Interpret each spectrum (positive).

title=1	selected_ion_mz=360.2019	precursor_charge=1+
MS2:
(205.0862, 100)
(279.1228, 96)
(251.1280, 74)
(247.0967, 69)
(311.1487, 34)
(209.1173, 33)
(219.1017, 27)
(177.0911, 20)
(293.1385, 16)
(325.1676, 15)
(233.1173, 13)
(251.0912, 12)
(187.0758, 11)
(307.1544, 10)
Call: Likely calcium adduct ion: CaC12H33N4O4Na+. It comes off at 466 s.

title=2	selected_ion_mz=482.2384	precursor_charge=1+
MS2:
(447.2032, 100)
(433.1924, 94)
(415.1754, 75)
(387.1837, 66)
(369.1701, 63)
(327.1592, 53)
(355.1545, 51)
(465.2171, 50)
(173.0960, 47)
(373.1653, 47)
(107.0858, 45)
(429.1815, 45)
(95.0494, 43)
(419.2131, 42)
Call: Likely formula C24H32O9 ([M+NH4]+, ion C24H36NO9+). It comes off at 468 s.
Fragment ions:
- 415.1754: C23H27O7+ loss of CH9NO2
- 373.1653: C21H25O6+
- 369.1701: C22H25O5+
- 355.1545: C21H23O5+
- 173.0960: C12H13O+
- 107.0858: C8H11+
- 95.0494: C6H7O+

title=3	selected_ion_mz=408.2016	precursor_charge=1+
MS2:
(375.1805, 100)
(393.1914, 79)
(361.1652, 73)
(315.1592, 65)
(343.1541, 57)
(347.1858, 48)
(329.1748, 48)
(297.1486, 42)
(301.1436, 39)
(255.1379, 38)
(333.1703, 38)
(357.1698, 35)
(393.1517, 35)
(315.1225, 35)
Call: Composition C21H30NO7+; not identified further. Another ion of the same compound would help confirm this. It comes off at 469 s.
Fragment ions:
- 361.1652: C20H25O6+ loss of CH5NO
- 347.1858: C20H27O5+ loss of CH3NO2
- 343.1541: C20H23O5+ loss of CH7NO2
- 333.1703: C19H25O5+ loss of C2H5NO2
- 329.1748: C20H25O4+ loss of CH5NO3
- 315.1592: C19H23O4+ loss of C2H7NO3
- 315.1225: C18H19O5+ loss of C3H11NO2
- 301.1436: C18H21O4+
- 297.1486: C19H21O3+
- 255.1379: C17H19O2+

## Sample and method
Source given for the study: Ocean Environmental Samples
Acquired on: Q Exactive
Setting: ocean, CCE P2107 cruise
Method: Q Exactive
Study: 220420 CCEP2107JA EnvMetabOrbi
